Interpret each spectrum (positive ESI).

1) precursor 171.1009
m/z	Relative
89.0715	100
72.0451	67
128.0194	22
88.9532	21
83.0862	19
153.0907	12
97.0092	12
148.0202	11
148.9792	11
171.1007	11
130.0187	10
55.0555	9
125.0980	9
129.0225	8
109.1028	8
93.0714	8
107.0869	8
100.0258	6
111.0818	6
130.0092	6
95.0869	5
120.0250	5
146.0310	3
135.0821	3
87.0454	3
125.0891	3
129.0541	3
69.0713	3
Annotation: Ion formula probably C9H15O3+. Another ion of the same compound would help confirm this. Much of the strong signal is not assigned to this ion. tR 0.7 min.

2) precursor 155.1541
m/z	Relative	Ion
111.0921	100	C6H11N2+ loss of C3H8
87.0922	90	C4H11N2+ loss of C5H8
69.0707	83	C5H9+ loss of C4H10N2
155.1541	51	precursor
113.9640	34
56.9657	23
109.1016	23	C8H13+ loss of CH6N2
72.9380	23
131.9745	23
97.0655	22
95.0870	19	C7H11+ loss of C2H8N2
58.0664	19	C3H8N+ loss of C6H11N
111.0818	18
84.0822	17	C5H10N+ loss of C4H9N
90.9493	14
67.0555	12	C5H7+ loss of C4H12N2
93.0714	12
139.0769	12
114.0927	11
81.0711	6	C6H9+ loss of C3H10N2
95.0504	5
88.0963	5
97.9927	5
112.0768	5
130.0180	5
99.0933	4
79.0555	4
127.0767	3
Annotation: Likely formula C9H18N2 ([M+H]+, ion C9H19N2+). tR 0.8 min.

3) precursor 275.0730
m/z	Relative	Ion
275.0738	100	precursor
245.0634	21	C8H14NaO7+ loss of CH2O
215.0558	12	C9H11O6+ loss of H5NaO2
103.0406	11	C4H7O3+
90.9780	2
170.9595	2
92.1164	2
67.0965	1
Annotation: Ion formula probably C9H16NaO8+. tR 0.5 min.
Chance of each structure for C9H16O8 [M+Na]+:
  acetyloxymethoxymethoxymethoxymethoxymethyl acetate, CC(=O)OCOCOCOCOCOC(C)=O (28%)
  none of these (72%)

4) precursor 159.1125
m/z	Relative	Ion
159.1128	100	precursor
99.0922	89	C5H11N2+ loss of C2H4O2
90.9773	34
72.0816	30	C4H10N+ loss of C3H5NO2
95.0870	20
72.0458	16	C3H6NO+ loss of C4H9NO
113.9651	12
56.9659	6
114.0680	6
97.0660	5	C6H9O+ loss of CH6N2O
125.0038	5
95.0812	5
102.0932	4	C5H12NO+ loss of C2H3NO
100.1134	4	C6H14N+ loss of CHNO2
131.9759	4
116.0723	4	C5H10NO2+ loss of C2H5N
70.0663	3
97.1023	3
126.1284	3
72.0423	3
58.0664	3
100.0761	3
100.0967	3
Annotation: Ion formula probably C7H15N2O2+. tR 0.8 min.

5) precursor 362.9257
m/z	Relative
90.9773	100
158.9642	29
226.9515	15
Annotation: Reads as inorganic or metal-containing ion. tR 0.7 min.

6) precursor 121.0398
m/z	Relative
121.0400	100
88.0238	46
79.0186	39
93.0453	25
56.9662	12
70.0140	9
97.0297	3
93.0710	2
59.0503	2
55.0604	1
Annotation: Ion formula probably C6H5N2O+. This spectrum alone may not be enough to confirm it. tR 0.9 min.

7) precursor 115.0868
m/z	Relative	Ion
87.0922	100	C4H11N2+ loss of CO
71.0298	28
80.0350	13
69.0706	12
70.0660	11	C4H8N+ loss of CH3NO
115.0881	11	precursor
72.0452	11	C3H6NO+ loss of C2H5N
113.1079	10
74.0978	9
97.0660	6
71.0504	6	C4H7O+ loss of CH4N2
79.0555	5
88.0770	5	C4H10NO+ loss of HCN
88.0960	5
98.0976	3
113.0723	3
57.0347	3
72.0820	3
59.0503	2
96.0821	2
73.0660	2
58.0662	2
Annotation: [M+H]+ of C5H10N2O; best candidate, uncertain: 1-piperazinecarboxaldehyde, O=CN1CCNCC1. tR 0.8 min.
Chance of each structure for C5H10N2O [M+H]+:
  1-piperazinecarboxaldehyde, O=CN1CCNCC1 (59%)
  none of these (41%)

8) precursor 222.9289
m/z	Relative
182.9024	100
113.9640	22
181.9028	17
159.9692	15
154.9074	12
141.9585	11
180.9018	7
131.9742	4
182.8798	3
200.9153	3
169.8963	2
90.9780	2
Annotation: Reads as inorganic or metal-containing ion. tR 0.7 min.

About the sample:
Organism listed for the study: Law enforcement seizures, Powder
Study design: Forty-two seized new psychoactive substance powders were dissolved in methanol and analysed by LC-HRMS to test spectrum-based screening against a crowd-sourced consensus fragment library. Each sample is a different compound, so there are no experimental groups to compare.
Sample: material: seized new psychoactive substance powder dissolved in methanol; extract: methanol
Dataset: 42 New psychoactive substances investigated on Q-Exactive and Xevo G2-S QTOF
